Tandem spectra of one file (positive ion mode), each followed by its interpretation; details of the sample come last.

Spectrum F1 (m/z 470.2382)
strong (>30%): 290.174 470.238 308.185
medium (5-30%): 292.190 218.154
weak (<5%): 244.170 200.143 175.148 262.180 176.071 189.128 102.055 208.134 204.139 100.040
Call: Tentative composition C23H36NO9+. Observed at 1.9 min.
Fragment ions: 470.238: C23H36NO9+ precursor; 308.185: C17H26NO4+; 292.190: C17H26NO3+; 290.174: C17H24NO3+; 218.154: C14H20NO+

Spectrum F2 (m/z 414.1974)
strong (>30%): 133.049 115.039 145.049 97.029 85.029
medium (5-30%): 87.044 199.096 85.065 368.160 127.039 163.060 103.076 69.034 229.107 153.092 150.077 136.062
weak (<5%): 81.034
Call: Low-mass fragments fit 163.060 C6H11O5+, 133.049 C5H9O4+, 115.039 C5H7O3+, 103.076 C5H11O2+, 97.029 C5H5O2+, 87.044 C4H7O2+, 85.065 C5H9O+, 85.029 C4H5O2+. No formula scored well. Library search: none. Observed at 1.9 min.

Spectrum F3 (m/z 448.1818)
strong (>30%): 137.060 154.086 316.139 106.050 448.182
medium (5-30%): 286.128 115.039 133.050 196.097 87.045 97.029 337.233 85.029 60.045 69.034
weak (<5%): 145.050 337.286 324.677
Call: Tentative composition C19H30NO11+. Observed at 1.9 min.
Fragment ions: 448.182: C19H30NO11+ precursor; 316.139: C14H22NO7+; 286.128: C13H20NO6+; 196.097: C10H14NO3+; 154.086: C8H12NO2+; 145.050: C6H9O4+; 137.060: C8H9O2+; 133.050: C5H9O4+; 115.039: C5H7O3+; 97.029: C5H5O2+; 87.045: C4H7O2+; 85.029: C4H5O2+; 69.034: C4H5O+

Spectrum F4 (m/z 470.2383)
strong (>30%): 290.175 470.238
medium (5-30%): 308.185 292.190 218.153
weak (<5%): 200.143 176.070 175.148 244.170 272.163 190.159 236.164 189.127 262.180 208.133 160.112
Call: Tentative composition C23H36NO9+. Observed at 2.3 min.
Fragment ions: 470.238: C23H36NO9+ precursor; 308.185: C17H26NO4+; 292.190: C17H26NO3+; 290.175: C17H24NO3+; 218.153: C14H20NO+

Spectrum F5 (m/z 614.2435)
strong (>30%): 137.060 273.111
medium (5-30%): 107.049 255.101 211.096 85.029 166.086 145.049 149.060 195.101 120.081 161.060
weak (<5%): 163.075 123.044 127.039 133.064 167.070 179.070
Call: C28H40NO14+; most likely C28H36O14 as [M+NH4]+. No structure assigned. Observed at 2.0 min.
Fragment ions: 273.111: C16H17O4+; 255.101: C16H15O3+; 211.096: C11H15O4+; 195.101: C11H15O3+; 166.086: C9H12NO2+; 163.075: C10H11O2+; 161.060: C10H9O2+; 149.060: C9H9O2+; 145.049: C6H9O4+; 137.060: C8H9O2+; 123.044: C7H7O2+; 107.049: C7H7O+; 85.029: C4H5O2+

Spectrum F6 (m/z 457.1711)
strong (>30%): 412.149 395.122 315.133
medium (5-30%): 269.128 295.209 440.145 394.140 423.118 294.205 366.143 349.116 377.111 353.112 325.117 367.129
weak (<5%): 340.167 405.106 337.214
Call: Tentatively NC(=O)CC1NC(=O)C(N)Cc2ccc(O)c(c2)Oc2ccc(cc2)CC(C(=O)O)NC1=O or a related isomer (C22H24N4O7, [M+H]+). Class: Carboxylic acids and derivatives. Observed at 1.9 min.
Chance of each structure for C22H24N4O7 [M+H]+: NC(=O)CC1NC(=O)C(N)Cc2ccc(O)c(c2)Oc2ccc(cc2)CC(C(=O)O)NC1=O 0.18; NC(=O)CC1NC(=O)C(N)Cc2ccc(O)c(c2)Oc2cccc(c2)CC(C(=O)O)NC1=O 0.18; other 0.64
Fragment ions: 440.145: C22H22N3O7+ (NH3 lost); 412.149: C21H22N3O6+ (CH3NO lost); 395.122: C21H19N2O6+ (CH6N2O lost); 394.140: C21H20N3O5+ (CH5NO2 lost); 377.111: C21H17N2O5+ (CH8N2O2 lost); 367.129: C20H19N2O5+ (C2H6N2O2 lost); 353.112: C19H17N2O5+; 325.117: C18H17N2O4+; 315.133: C17H19N2O4+; 269.128: C16H17N2O2+

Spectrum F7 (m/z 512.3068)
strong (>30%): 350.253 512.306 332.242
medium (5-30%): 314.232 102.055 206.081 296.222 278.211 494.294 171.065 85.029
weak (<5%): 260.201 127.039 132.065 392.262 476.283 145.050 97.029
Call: C23H46NO11+; most likely C23H45NO11 as [M+H]+. No structure assigned. Class: Fatty Acyls. Observed at 1.9 min.
Fragment ions: 512.306: C23H46NO11+ precursor; 494.294: C23H44NO10+ (H2O lost); 350.253: C17H36NO6+; 332.242: C17H34NO5+; 314.232: C17H32NO4+; 278.211: C17H28NO2+; 260.201: C17H26NO+; 206.081: C11H12NO3+; 171.065: C8H11O4+; 102.055: C4H8NO2+; 85.029: C4H5O2+

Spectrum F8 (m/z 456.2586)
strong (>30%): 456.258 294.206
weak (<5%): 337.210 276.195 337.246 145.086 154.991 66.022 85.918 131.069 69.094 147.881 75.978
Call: Tentative composition C23H38NO8+. Observed at 2.0 min.
Chance of each structure for C23H37NO8 [M+H]+: CCCCCCC1CCC(OC2OC(CO)C(O)C(O)C2O)c2[nH]c(C)c(OC)c(=O)c21 0.05; Ca psaicin glucoside, CCCCCCCCC(=O)NCc1ccc(OC2OC(CO)C(O)C(O)C2O)c(OC)c1 0.03; COc1c(C)[nH]c2c(c1=O)C(CCCCC(C)OC1OC(CO)C(O)C(O)C1O)CCC2 (in silico) 0.03; other 0.89
Fragment ions: 456.258: C23H38NO8+ precursor; 294.206: C17H28NO3+; 276.195: C17H26NO2+; 145.086: C7H13O3+

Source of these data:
Organism: Ruscus aculeatus
Acquired on: Orbitrap Fusion
Study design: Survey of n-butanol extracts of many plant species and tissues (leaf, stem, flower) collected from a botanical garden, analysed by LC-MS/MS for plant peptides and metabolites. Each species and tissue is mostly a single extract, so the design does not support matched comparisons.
Setting: botanical garden, adult live plants
Material: stem
Data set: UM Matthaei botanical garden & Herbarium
